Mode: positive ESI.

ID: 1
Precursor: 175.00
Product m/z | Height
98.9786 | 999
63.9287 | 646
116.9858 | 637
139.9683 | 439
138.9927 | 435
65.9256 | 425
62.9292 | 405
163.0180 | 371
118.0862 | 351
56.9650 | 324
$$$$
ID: Likely inorganic or metal-containing ion. A better scan would help confirm this. (p = 0.78). RT = 287 s

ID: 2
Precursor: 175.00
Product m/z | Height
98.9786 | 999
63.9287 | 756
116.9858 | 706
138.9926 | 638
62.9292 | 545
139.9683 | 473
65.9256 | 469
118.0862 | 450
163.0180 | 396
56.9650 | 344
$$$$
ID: Likely inorganic or metal-containing ion. A better scan would help confirm this. (p = 0.78). RT = 287 s

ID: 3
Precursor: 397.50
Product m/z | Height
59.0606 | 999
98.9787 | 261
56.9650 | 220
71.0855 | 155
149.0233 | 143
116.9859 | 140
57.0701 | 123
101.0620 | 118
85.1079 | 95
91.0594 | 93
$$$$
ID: Likely inorganic or metal-containing ion. A better scan would help confirm this. (p = 0.78). RT = 286 s

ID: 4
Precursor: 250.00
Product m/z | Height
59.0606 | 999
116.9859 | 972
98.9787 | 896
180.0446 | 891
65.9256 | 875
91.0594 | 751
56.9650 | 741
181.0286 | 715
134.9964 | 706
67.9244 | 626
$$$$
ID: Likely inorganic or metal-containing ion. A better scan would help confirm this. (p = 0.78). RT = 286 s

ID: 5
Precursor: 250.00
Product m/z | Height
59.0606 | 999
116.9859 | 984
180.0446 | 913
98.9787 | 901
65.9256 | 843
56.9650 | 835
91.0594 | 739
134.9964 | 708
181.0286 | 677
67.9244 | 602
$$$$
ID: Likely inorganic or metal-containing ion. A better scan would help confirm this. (p = 0.78). RT = 287 s

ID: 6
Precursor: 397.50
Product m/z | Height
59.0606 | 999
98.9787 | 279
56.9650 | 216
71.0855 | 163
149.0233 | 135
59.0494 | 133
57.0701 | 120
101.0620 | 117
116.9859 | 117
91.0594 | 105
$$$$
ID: Likely inorganic or metal-containing ion. A better scan would help confirm this. (p = 0.78). RT = 287 s

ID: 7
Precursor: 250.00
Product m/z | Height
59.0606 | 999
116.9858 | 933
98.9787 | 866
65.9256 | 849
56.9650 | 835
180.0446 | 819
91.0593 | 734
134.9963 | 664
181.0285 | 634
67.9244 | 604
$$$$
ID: Likely inorganic or metal-containing ion. A better scan would help confirm this. (p = 0.78). RT = 287 s

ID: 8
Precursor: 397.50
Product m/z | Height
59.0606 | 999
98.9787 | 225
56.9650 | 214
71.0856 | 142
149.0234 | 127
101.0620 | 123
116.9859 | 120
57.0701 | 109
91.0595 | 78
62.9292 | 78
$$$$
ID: Likely inorganic or metal-containing ion. A better scan would help confirm this. (p = 0.78). RT = 287 s

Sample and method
Instrument: Q Exactive HF-X
Sample metadata: run type: blank
Dataset: MCOH LC-Orbitrap HRMS ESI+ WSOC Dataset
